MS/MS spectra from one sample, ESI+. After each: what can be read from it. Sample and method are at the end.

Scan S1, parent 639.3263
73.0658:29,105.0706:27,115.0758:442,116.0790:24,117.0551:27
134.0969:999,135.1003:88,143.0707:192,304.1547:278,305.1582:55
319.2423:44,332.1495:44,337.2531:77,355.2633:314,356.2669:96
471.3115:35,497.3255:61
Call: By mass alone: 134.0969 C9H12N+, 115.0758 C6H11O2+. RT 14.6 min.

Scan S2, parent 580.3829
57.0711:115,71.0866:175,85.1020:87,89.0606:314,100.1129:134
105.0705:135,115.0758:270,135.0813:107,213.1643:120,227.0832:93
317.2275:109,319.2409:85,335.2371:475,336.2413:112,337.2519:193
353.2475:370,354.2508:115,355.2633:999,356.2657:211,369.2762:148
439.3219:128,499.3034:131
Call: Likely formula C32H50O8 ([M+NH4]+, ion C32H54NO8+). A better scan would help confirm this. Confidence 0.72. RT 14.6 min.
Assigned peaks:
  71.0866 = C5H11+
  85.1020 = C6H13+
  105.0705 = C8H9+
  115.0758 = C6H11O2+
  135.0813 = C9H11O+
  213.1643 = C16H21+
  317.2275 = C24H29+
  355.2633 = C24H35O2+
  439.3219 = C29H43O3+

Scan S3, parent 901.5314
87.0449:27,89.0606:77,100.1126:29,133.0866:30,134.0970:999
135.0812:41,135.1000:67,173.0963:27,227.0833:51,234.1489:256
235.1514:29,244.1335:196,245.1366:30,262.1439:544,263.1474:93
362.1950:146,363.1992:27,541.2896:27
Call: By mass alone: 134.0970 C9H12N+, 89.0606 C4H9O2+. RT 14.6 min.

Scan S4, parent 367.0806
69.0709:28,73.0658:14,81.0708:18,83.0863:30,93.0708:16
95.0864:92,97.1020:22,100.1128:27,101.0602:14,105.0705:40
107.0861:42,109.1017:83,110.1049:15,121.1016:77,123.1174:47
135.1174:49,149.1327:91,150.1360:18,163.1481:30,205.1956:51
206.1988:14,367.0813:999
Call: Ion formula probably C20H15O7+. A better scan would help confirm this. RT 14.6 min.

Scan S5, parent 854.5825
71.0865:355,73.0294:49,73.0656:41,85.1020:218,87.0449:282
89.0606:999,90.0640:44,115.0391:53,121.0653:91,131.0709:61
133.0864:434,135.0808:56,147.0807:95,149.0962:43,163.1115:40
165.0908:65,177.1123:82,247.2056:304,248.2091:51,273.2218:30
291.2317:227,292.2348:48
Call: Tentatively CCCCCCCCCc1ccc(OCCOCCOCCOCCOCCOCCOCCOCCOCCOCCOCCOCCOCCOCCO)cc1 or a related isomer (C43H80O15, [M+NH4]+). Class: Phenol ethers. Confidence 0.52. RT 14.6 min.
Assigned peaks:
  71.0865 = C5H11+
  73.0294 = C3H5O2+
  73.0656 = C4H9O+
  85.1020 = C6H13+
  87.0449 = C4H7O2+
  89.0606 = C4H9O2+
  115.0391 = C5H7O3+
  121.0653 = C8H9O+
  131.0709 = C6H11O3+
  133.0864 = C6H13O3+
  135.0808 = C9H11O+
  147.0807 = C10H11O+
  149.0962 = C10H13O+
  165.0908 = C10H13O2+
  177.1123 = C8H17O4+
  247.2056 = C17H27O+
  291.2317 = C19H31O2+
Chance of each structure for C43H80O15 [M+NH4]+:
  CCCCCCCCCc1ccc(OCCOCCOCCOCCOCCOCCOCCOCCOCCOCCOCCOCCOCCOCCO)cc1: 0.33
  CCC(C)CCC(CC)c1ccc(OCCOCCOCCOCCOCCOCCOCCOCCOCCOCCOCCOCCOCCOCCO)cc1: 0.06
  CCCCCCC(C)(C)c1ccc(OCCOCCOCCOCCOCCOCCOCCOCCOCCOCCOCCOCCOCCOCCO)cc1: 0.04
  not listed: 0.57

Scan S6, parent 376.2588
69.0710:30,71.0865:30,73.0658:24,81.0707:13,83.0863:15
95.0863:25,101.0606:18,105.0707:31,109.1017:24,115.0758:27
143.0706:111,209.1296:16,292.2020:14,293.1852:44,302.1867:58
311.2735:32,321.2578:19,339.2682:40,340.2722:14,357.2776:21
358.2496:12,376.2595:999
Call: Likely formula C21H33N3O3 ([M+H]+, ion C21H34N3O3+). A better scan would help confirm this. Confidence 0.77. RT 14.6 min.
Assigned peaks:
  69.0710 = C5H9+
  71.0865 = C5H11+
  73.0658 = C4H9O+
  81.0707 = C6H9+
  83.0863 = C6H11+
  95.0863 = C7H11+
  101.0606 = C5H9O2+
  105.0707 = C8H9+
  109.1017 = C8H13+
  115.0758 = C6H11O2+
  209.1296 = C11H17N2O2+
  292.2020 = C16H26N3O2+ (C5H8O lost)
  302.1867 = C17H24N3O2+ (C4H10O lost)
  358.2496 = C21H32N3O2+ (H2O lost)
  376.2595 = C21H34N3O3+ (precursor)
Chance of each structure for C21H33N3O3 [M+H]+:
  CC(C)(C)C(=O)Nc1cc(NC(=O)C(C)(C)C)cc(NC(=O)C(C)(C)C)c1: 0.19
  not listed: 0.81

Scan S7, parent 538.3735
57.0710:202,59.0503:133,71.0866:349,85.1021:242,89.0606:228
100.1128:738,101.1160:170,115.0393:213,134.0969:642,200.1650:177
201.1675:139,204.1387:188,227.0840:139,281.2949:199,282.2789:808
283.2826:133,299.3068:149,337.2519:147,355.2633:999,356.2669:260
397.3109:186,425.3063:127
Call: Ion formula probably C30H52NO7+. Class: Steroids and steroid derivatives. Confidence 0.84. RT 14.6 min.
Assigned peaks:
  57.0710 = C4H9+
  59.0503 = C3H7O+
  71.0866 = C5H11+
  85.1021 = C6H13+
  115.0393 = C5H7O3+
  200.1650 = C11H22NO2+
  204.1387 = C13H18NO+
  282.2789 = C18H36NO+
  397.3109 = C27H41O2+
  425.3063 = C28H41O3+

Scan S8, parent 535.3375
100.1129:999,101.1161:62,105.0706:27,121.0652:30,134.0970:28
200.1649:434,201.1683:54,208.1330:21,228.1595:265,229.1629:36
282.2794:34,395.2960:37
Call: Likely formula C29H46N2O7 ([M+H]+, ion C29H47N2O7+). Class: Peptidomimetics. Confidence 0.79. RT 14.6 min.
Assigned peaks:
  100.1129 = C6H14N+
  200.1649 = C11H22NO2+
  228.1595 = C12H22NO3+

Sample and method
Organism or sample type: Fusarium fujikuroi
Acquired on: Q Exactive
Treatment: conditioned medium of R. solanacearum GMI1000 (ralsolamycin producer)
Material: culture extract
Medium: high-nitrogen ICI medium (60 mM NH4NO3)
Title: Fusarium
Keywords: Co-Culture 10% ICI 100% ICI
